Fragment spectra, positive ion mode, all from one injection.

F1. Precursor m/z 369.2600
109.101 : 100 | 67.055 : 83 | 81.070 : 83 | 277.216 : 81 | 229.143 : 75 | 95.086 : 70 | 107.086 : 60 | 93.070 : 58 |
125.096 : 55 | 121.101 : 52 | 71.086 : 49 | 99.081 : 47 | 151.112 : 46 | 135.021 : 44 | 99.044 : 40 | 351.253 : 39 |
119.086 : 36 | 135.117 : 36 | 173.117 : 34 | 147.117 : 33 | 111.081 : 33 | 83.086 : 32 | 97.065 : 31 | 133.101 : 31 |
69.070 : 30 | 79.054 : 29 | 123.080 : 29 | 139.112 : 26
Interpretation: Small ions: 147.117 C11H15+, 135.117 C10H15+, 133.101 C10H13+, 121.101 C9H13+, 119.086 C9H11+, 109.101 C8H13+, 107.086 C8H11+, 95.086 C7H11+, 93.070 C7H9+, 83.086 C6H11+, 81.070 C6H9+, 79.054 C6H7+, 71.086 C5H11+, 69.070 C5H9+, 67.055 C5H7+. Formula candidates: C19H38NaO5+ (score 0.15, explains 100%). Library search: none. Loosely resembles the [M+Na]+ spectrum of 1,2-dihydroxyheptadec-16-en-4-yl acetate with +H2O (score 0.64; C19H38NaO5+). Eluted at 3.5 min.

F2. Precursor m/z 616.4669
59.050 : 100 "C3H7O+" | 117.091 : 36 "C6H13O2+" | 175.133 : 14 "C9H19O3+" | 57.034 : 7 "C3H5O+" | 233.175 : 4 "C12H25O4+" | 115.075 : 4 | 123.080 : 3
Interpretation: Likely PPG (10), CC(O)COC(C)COC(C)COC(C)COC(C)COC(C)COC(C)COC(C)COC(C)COC(C)CO (C30H62O11, [M+NH4]+). Estimated probability 0.81. Eluted at 3.5 min.
Possible structures for C30H62O11 [M+NH4]+ (probability): PPG (10), CC(O)COC(C)COC(C)COC(C)COC(C)COC(C)COC(C)COC(C)COC(C)COC(C)CO, p=81% | CC(O)COC(C)COC(C)COC(C)COC(C)COCC(C)OCC(C)OCC(C)OCC(C)OCC(C)O, p=6% | something else, p=13%

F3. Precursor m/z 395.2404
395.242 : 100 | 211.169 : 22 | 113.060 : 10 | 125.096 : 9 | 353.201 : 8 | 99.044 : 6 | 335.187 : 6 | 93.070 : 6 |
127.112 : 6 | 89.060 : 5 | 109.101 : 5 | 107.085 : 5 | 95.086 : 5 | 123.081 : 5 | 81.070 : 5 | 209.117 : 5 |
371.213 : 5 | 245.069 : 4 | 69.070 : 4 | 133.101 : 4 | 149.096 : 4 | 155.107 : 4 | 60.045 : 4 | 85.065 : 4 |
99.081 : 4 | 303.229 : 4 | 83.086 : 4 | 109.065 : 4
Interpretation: Small ions: 133.101 C10H13+, 109.101 C8H13+, 107.085 C8H11+, 95.086 C7H11+, 93.070 C7H9+, 89.060 C4H9O2+, 83.086 C6H11+, 81.070 C6H9+, 69.070 C5H9+, 60.045 C2H6NO+. Possible markers: 89.060 (polyethylene glycol unit). No formula scored well. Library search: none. Eluted at 3.5 min.

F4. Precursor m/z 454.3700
89.060 : 100 "C4H9O2+" | 133.086 : 66 "C6H13O3+" | 239.149 : 49 "C10H23O6+" | 69.070 : 45 "C5H9+" | 97.101 : 33 "C7H13+" | 419.336 : 33 "C23H47O6+ (loss of H2O + NH3)" | 111.117 : 32 "C8H15+" | 83.086 : 28 "C6H11+" |
57.070 : 16 "C4H9+" | 95.086 : 15 "C7H11+" | 245.117 : 15 | 125.133 : 15 "C9H17+" | 109.101 : 14 "C8H13+" | 177.112 : 13 "C8H17O4+" | 81.070 : 12 "C6H9+" | 289.143 : 12 |
55.055 : 12 "C4H7+" | 149.060 : 11 "C9H9O2+" | 420.339 : 10 | 99.044 : 9 "C5H7O2+" | 85.101 : 9 "C6H13+" | 71.086 : 9 "C5H11+" | 125.096 : 9 "C8H13O+" | 107.086 : 8 "C8H11+" |
93.070 : 8 "C7H9+" | 123.117 : 7 "C9H15+" | 123.081 : 7 "C8H11O+" | 121.101 : 7 "C9H13+"
Interpretation: Ion formula probably C23H52NO7+. A better scan would help confirm this. Estimated probability 0.73. Eluted at 3.5 min.

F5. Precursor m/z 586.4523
89.060 : 100 "C4H9O2+" | 133.086 : 67 "C6H13O3+" | 69.070 : 36 "C5H9+" | 97.101 : 27 "C7H13+" | 111.117 : 24 "C8H15+" | 177.112 : 21 "C8H17O4+" | 83.086 : 20 "C6H11+" | 95.086 : 16 "C7H11+" |
109.101 : 14 "C8H13+" | 81.070 : 13 "C6H9+" | 371.228 : 11 "C16H35O9+" | 125.096 : 11 "C8H13O+" | 57.070 : 11 "C4H9+" | 55.055 : 10 "C4H7+" | 125.133 : 10 "C9H17+" | 59.050 : 10 "C3H7O+" |
123.117 : 8 "C9H15+" | 85.101 : 8 "C6H13+" | 87.044 : 8 "C4H7O2+" | 107.086 : 8 "C8H11+" | 99.044 : 7 "C5H7O2+" | 551.412 : 7 "C29H59O9+ (loss of H2O + NH3)" | 71.086 : 6 "C5H11+" | 143.107 : 6 "C8H15O2+" |
71.050 : 6 "C4H7O+" | 123.080 : 6 "C8H11O+" | 67.055 : 5 "C5H7+" | 83.050 : 5 "C5H7O+"
Interpretation: Tentatively CCCCCCCCCCCOCCOCCOCCOCCOCCOCCOCCOCCOCCO or a related isomer (C29H60O10, [M+NH4]+). Estimated probability 0.52. Eluted at 3.5 min.
Possible structures for C29H60O10 [M+NH4]+ (probability): CCCCCCCCCCCC(O)COCCOCCOCCOCCOCCOCCOCCOCCO (in silico), p=11% | CCCCCCCCCCCOCCOCCOCCOCCOCCOCCOCCOCCOCCO, p=5% | something else, p=84%

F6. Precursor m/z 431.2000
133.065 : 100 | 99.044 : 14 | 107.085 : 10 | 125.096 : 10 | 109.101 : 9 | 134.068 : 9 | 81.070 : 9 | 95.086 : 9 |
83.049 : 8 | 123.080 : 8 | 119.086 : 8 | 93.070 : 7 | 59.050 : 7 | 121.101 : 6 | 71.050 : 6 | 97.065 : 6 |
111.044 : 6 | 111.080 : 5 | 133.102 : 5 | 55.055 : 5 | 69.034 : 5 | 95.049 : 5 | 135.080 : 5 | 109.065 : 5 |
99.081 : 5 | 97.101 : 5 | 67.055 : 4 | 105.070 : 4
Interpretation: Small ions: 133.102 C10H13+, 121.101 C9H13+, 119.086 C9H11+, 109.101 C8H13+, 107.085 C8H11+, 95.086 C7H11+, 93.070 C7H9+, 81.070 C6H9+, 59.050 C3H7O+, 55.055 C4H7+. Formula candidates: C31H27O2+ (score 0.37, explains 95%); C23H31N2O4S+ (score 0.08, explains 100%). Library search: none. Eluted at 3.5 min.

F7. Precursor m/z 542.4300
89.060 : 100 "C4H9O2+" | 133.086 : 67 "C6H13O3+" | 69.070 : 33 "C5H9+" | 97.101 : 24 "C7H13+" | 111.117 : 23 "C8H15+" | 83.086 : 22 "C6H11+" | 327.201 : 21 "C14H31O8+" | 177.112 : 19 "C8H17O4+" |
95.086 : 15 "C7H11+" | 109.101 : 15 "C8H13+" | 125.096 : 14 "C8H13O+" | 507.390 : 14 "C27H55O8+ (loss of H2O + NH3)" | 81.070 : 13 "C6H9+" | 59.050 : 12 "C3H7O+" | 107.086 : 10 "C8H11+" | 125.132 : 10 "C9H17+" |
55.055 : 10 "C4H7+" | 57.070 : 9 "C4H9+" | 123.117 : 9 "C9H15+" | 99.044 : 8 "C5H7O2+" | 127.112 : 8 "C8H15O+" | 143.107 : 8 "C8H15O2+" | 85.101 : 8 "C6H13+" | 71.086 : 8 "C5H11+" |
71.049 : 8 "C4H7O+" | 121.101 : 7 "C9H13+" | 447.347 : 6 | 123.081 : 6 "C8H11O+"
Interpretation: C27H60NO9+; most likely C27H56O9 as [M+NH4]+. No structure assigned. Estimated probability 0.95. Eluted at 3.5 min.
Possible structures for C27H56O9 [M+NH4]+ (probability): CCCCCCCCCCCC(O)COCCOCCOCCOCCOCCOCCOCCO (in silico), p=9% | CCCCCCCCCCCCOCOCCOCCOCCOCCOCCOCCOCCO, p=5% | something else, p=86%

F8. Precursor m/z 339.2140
339.214 : 100 "C19H31O5+ (precursor)" | 211.094 : 23 | 95.086 : 12 "C7H11+" | 183.101 : 11 "C10H15O3+" | 81.070 : 10 "C6H9+" | 107.086 : 9 "C8H11+" | 109.101 : 9 "C8H13+" | 99.081 : 8 "C6H11O+" |
93.070 : 8 "C7H9+" | 71.086 : 7 "C5H11+" | 99.044 : 7 "C5H7O2+" | 123.081 : 7 "C8H11O+" | 109.065 : 7 "C7H9O+" | 151.112 : 7 "C10H15O+" | 133.101 : 6 "C10H13+" | 121.101 : 6 "C9H13+" |
303.231 : 6 | 119.085 : 6 "C9H11+" | 163.112 : 6 "C11H15O+" | 135.117 : 5 "C10H15+" | 83.049 : 5 "C5H7O+" | 97.065 : 5 "C6H9O+" | 191.107 : 5 "C12H15O2+" | 321.206 : 5 "C19H29O4+ (loss of H2O)" |
85.065 : 5 "C5H9O+" | 165.091 : 5 "C10H13O2+" | 149.097 : 5 "C10H13O+" | 145.101 : 5 "C11H13+"
Interpretation: C19H31O5+; most likely C19H30O5 as [M+H]+. No structure assigned. A better scan would help confirm this. Estimated probability 0.76. Eluted at 3.5 min.
Possible structures for C19H30O5 [M+H]+ (probability): idebenone, COC1=C(OC)C(=O)C(CCCCCCCCCCO)=C(C)C1=O, p=19% | something else, p=81%

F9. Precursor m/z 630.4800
89.060 : 100 "C4H9O2+" | 133.086 : 62 "C6H13O3+" | 69.070 : 30 "C5H9+" | 97.101 : 22 "C7H13+" | 83.086 : 19 "C6H11+" | 177.112 : 18 "C8H17O4+" | 111.117 : 18 "C8H15+" | 95.086 : 14 "C7H11+" |
81.070 : 11 "C6H9+" | 109.101 : 11 "C8H13+" | 55.055 : 11 "C4H7+" | 59.050 : 10 "C3H7O+" | 57.070 : 9 "C4H9+" | 125.096 : 8 "C8H13O+" | 87.044 : 8 "C4H7O2+" | 85.101 : 8 "C6H13+" |
131.070 : 8 "C6H11O3+" | 125.133 : 7 "C9H17+" | 107.086 : 7 "C8H11+" | 123.117 : 7 "C9H15+" | 71.086 : 7 "C5H11+" | 415.254 : 6 "C18H39O10+" | 93.070 : 5 "C7H9+" | 595.439 : 4 "C31H63O10+ (loss of H2O + NH3)" |
227.127 : 4 "C12H19O4+" | 143.107 : 4 "C8H15O2+" | 67.055 : 4 "C5H7+" | 95.049 : 4 "C6H7O+"
Interpretation: Tentatively CCCCCCCCCCCOCCOCCOCCOCCOCCOCCOCCOCCOCCOCCO or a related isomer (C31H64O11, [M+NH4]+). Estimated probability 0.52. Eluted at 3.5 min.
Possible structures for C31H64O11 [M+NH4]+ (probability): CCCCCCCCCCCC(O)COCCOCCOCCOCCOCCOCCOCCOCCOCCO (in silico), p=7% | CCCCCCCCCCCOCCOCCOCCOCCOCCOCCOCCOCCOCCOCCO, p=3% | something else, p=90%

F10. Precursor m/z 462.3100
227.128 : 100 "C12H19O4+" | 427.270 : 65 "C23H39O7+ (loss of H2O + NH3)" | 245.138 : 52 "C12H21O5+" | 125.096 : 48 "C8H13O+" | 189.112 : 33 "C9H17O4+" | 201.149 : 32 "C11H21O3+" | 97.101 : 31 "C7H13+" | 81.070 : 29 "C6H9+" |
257.175 : 29 "C14H25O4+" | 95.086 : 23 "C7H11+" | 83.086 : 22 "C6H11+" | 428.273 : 22 | 107.086 : 20 "C8H11+" | 147.117 : 19 "C11H15+" | 89.060 : 18 "C4H9O2+" | 137.133 : 18 "C10H17+" |
59.050 : 16 "C3H7O+" | 69.070 : 15 "C5H9+" | 121.101 : 14 "C9H13+" | 228.132 : 13 | 99.044 : 13 "C5H7O2+" | 93.070 : 12 "C7H9+" | 109.101 : 12 "C8H13+" | 55.055 : 11 "C4H7+" |
67.055 : 11 "C5H7+" | 119.086 : 10 "C9H11+" | 71.049 : 10 "C4H7O+" | 153.091 : 10 "C9H13O2+"
Interpretation: C23H44NO8+; most likely C23H40O8 as [M+NH4]+. No structure assigned. Estimated probability 0.76. Eluted at 3.5 min.

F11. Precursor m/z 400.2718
365.233 : 100 "C21H33O5+ (loss of H2O + NH3)" | 291.195 : 80 "C18H27O3+" | 83.086 : 68 "C6H11+" | 125.096 : 67 "C8H13O+" | 99.081 : 64 "C6H11O+" | 99.044 : 63 "C5H7O2+" | 149.060 : 61 "C9H9O2+" | 71.086 : 58 "C5H11+" |
109.101 : 57 "C8H13+" | 193.122 : 52 "C12H17O2+" | 97.101 : 50 "C7H13+" | 107.086 : 50 "C8H11+" | 93.070 : 49 "C7H9+" | 295.132 : 49 | 81.070 : 46 "C6H9+" | 95.086 : 45 "C7H11+" |
85.065 : 45 "C5H9O+" | 123.081 : 45 "C8H11O+" | 83.049 : 40 "C5H7O+" | 127.075 : 39 "C7H11O2+" | 67.055 : 37 "C5H7+" | 273.185 : 37 "C18H25O2+" | 111.080 : 37 "C7H11O+" | 137.096 : 36 "C9H13O+" |
119.086 : 36 "C9H11+" | 151.112 : 36 "C10H15O+" | 133.101 : 35 "C10H13+" | 57.070 : 34 "C4H9+"
Interpretation: C21H38NO6+; most likely C21H34O6 as [M+NH4]+. No structure assigned. Estimated probability 0.80. Eluted at 3.5 min.

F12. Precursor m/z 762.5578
89.060 : 100 "C4H9O2+" | 133.086 : 62 "C6H13O3+" | 69.070 : 26 "C5H9+" | 83.086 : 19 "C6H11+" | 97.101 : 19 "C7H13+" | 177.113 : 18 "C8H17O4+" | 111.117 : 17 "C8H15+" | 95.086 : 13 "C7H11+" |
87.044 : 12 "C4H7O2+" | 109.101 : 12 "C8H13+" | 81.070 : 10 "C6H9+" | 55.055 : 9 "C4H7+" | 57.070 : 8 "C4H9+" | 123.117 : 8 "C9H15+" | 125.133 : 7 "C9H17+" | 67.055 : 6 "C5H7+" |
71.086 : 5 "C5H11+" | 85.101 : 5 "C6H13+" | 227.128 : 5 "C12H19O4+" | 447.347 : 5 | 73.065 : 4 "C4H9O+" | 131.070 : 4 "C6H11O3+" | 117.091 : 4 "C6H13O2+" | 90.063 : 4 |
137.133 : 4 | 134.089 : 4 | 125.096 : 4 | 175.097 : 3
Interpretation: Ion formula probably C37H80NO14+. Estimated probability 0.67. Eluted at 3.5 min.

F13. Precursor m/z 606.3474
227.128 : 100 "C12H19O4+" | 125.096 : 54 "C8H13O+" | 189.112 : 47 "C9H17O4+" | 213.112 : 45 "C11H17O4+" | 401.217 : 44 "C20H33O8+" | 97.101 : 33 "C7H13+" | 383.206 : 31 "C20H31O7+" | 83.086 : 28 "C6H11+" |
175.097 : 23 "C8H15O4+" | 415.233 : 22 "C21H35O8+" | 397.222 : 17 "C21H33O7+" | 171.102 : 15 "C9H15O3+" | 111.081 : 15 "C7H11O+" | 245.138 : 14 "C12H21O5+" | 153.091 : 13 "C9H13O2+" | 228.131 : 13 |
157.086 : 12 "C8H13O3+" | 402.220 : 11 | 55.055 : 11 "C4H7+" | 107.086 : 10 "C8H11+" | 139.075 : 10 "C8H11O2+" | 553.299 : 9 "C29H45O10+ (loss of 2 H2O + NH3)" | 571.311 : 8 "C29H47O11+ (loss of H2O + NH3)" | 59.050 : 7 "C3H7O+" |
384.210 : 7 | 214.116 : 6 | 67.055 : 6 "C5H7+" | 135.080 : 6 "C9H11O+"
Interpretation: Ion formula probably C29H52NO12+. Eluted at 3.5 min.

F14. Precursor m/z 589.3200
227.128 : 100 "C12H19O4+" | 125.096 : 66 "C8H13O+" | 189.112 : 49 "C9H17O4+" | 97.101 : 39 "C7H13+" | 83.086 : 34 "C6H11+" | 213.112 : 33 "C11H17O4+" | 401.217 : 26 "C20H33O8+" | 245.138 : 26 "C12H21O5+" |
175.097 : 20 "C8H15O4+" | 153.091 : 19 "C9H13O2+" | 383.207 : 18 "C20H31O7+" | 123.080 : 17 "C8H11O+" | 107.086 : 17 "C8H11+" | 59.050 : 17 "C3H7O+" | 111.080 : 15 "C7H11O+" | 397.222 : 14 "C21H33O7+" |
55.055 : 14 "C4H7+" | 171.102 : 14 "C9H15O3+" | 81.070 : 14 "C6H9+" | 95.086 : 12 "C7H11+" | 415.233 : 12 "C21H35O8+" | 109.101 : 11 "C8H13+" | 89.060 : 11 "C4H9O2+" | 93.070 : 11 "C7H9+" |
139.075 : 11 "C8H11O2+" | 69.070 : 10 "C5H9+" | 143.107 : 10 "C8H15O2+" | 67.055 : 9 "C5H7+"
Interpretation: Ion formula probably C29H49O12+. Eluted at 3.5 min.

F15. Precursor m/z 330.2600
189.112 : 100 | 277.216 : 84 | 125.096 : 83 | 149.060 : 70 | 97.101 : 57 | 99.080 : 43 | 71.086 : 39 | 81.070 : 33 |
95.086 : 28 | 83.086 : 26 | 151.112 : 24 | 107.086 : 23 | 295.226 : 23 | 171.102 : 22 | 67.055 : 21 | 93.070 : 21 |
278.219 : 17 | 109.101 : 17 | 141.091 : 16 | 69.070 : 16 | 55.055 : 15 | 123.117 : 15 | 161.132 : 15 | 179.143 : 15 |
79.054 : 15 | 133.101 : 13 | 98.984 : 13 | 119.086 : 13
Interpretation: Small ions: 123.117 C9H15+, 119.086 C9H11+, 109.101 C8H13+, 107.086 C8H11+, 97.101 C7H13+, 95.086 C7H11+, 93.070 C7H9+, 83.086 C6H11+, 81.070 C6H9+, 79.054 C6H7+, 71.086 C5H11+, 69.070 C5H9+, 67.055 C5H7+, 55.055 C4H7+. No formula scored well. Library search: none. Eluted at 3.6 min.

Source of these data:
Species: Homo sapiens
MS platform: Q Exactive
Extract: ethanol-water (9:1)
Method: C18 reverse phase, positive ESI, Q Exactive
Time: day 5
Material: arm skin swab
Keywords: SEED, untargeted metabolomics, fecal
